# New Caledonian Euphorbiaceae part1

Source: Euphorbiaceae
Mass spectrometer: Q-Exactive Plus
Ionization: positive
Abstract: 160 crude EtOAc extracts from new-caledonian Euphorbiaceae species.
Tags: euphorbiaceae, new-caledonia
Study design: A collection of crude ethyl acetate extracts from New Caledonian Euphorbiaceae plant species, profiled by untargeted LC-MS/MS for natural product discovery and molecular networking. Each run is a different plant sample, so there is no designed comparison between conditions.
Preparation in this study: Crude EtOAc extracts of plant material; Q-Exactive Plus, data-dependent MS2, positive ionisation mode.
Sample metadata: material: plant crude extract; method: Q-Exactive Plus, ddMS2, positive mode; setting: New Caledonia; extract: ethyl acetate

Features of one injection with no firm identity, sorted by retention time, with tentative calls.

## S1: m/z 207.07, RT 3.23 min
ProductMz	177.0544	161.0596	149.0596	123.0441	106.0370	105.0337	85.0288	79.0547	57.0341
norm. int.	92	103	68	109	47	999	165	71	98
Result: Low-mass fragments fit 85.0288 C4H5O2+, 79.0547 C6H7+. Formula: undetermined. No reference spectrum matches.

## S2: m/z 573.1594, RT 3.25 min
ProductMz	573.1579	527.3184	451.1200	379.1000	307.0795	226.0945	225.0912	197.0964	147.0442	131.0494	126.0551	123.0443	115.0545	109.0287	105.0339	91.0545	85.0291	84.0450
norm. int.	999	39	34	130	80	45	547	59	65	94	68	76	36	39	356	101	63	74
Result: Low-mass fragments fit 126.0551 C6H8NO2+, 123.0443 C7H7O2+, 115.0545 C9H7+, 109.0287 C6H5O2+, 91.0545 C7H7+, 84.0450 C4H6NO+. Commonly read as 91.0545 (benzyl or tropylium), though other structures fit. Formula: undetermined. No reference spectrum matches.

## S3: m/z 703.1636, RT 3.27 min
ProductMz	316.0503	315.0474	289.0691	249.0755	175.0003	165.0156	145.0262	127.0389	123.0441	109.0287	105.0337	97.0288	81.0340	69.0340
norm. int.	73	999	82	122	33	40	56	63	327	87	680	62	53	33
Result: Low-mass fragments fit 127.0389 C6H7O3+, 123.0441 C7H7O2+, 109.0287 C6H5O2+, 97.0288 C5H5O2+, 81.0340 C5H5O+. Formula: undetermined. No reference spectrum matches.

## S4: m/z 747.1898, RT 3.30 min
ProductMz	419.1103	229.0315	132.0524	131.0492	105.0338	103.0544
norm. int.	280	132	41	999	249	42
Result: Formula: undetermined. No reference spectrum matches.

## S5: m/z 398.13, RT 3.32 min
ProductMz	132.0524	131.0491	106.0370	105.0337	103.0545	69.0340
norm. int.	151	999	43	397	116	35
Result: Ion formula probably C22H21O7+. The selected precursor is its M+1 isotope peak.

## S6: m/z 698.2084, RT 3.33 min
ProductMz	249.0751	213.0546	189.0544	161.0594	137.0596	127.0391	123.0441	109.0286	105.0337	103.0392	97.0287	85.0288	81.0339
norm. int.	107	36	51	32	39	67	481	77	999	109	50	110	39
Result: Low-mass fragments fit 127.0391 C6H7O3+, 123.0441 C7H7O2+, 109.0286 C6H5O2+, 103.0392 C4H7O3+, 97.0287 C5H5O2+, 85.0288 C4H5O2+. Formula: undetermined. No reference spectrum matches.

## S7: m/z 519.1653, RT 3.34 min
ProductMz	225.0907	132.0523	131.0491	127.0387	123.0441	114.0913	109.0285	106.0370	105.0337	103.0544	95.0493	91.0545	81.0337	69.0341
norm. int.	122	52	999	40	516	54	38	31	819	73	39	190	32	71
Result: Low-mass fragments fit 123.0441 C7H7O2+, 114.0913 C6H12NO+, 103.0544 C8H7+, 91.0545 C7H7+, 69.0341 C4H5O+. Commonly read as 91.0545 (benzyl or tropylium), though other structures fit. Formula: undetermined. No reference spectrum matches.

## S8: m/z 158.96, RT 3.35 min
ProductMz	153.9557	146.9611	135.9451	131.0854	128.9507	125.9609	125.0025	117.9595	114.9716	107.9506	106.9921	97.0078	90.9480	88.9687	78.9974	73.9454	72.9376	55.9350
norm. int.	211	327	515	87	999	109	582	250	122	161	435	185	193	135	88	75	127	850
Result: Reads as inorganic or metal-containing ion.
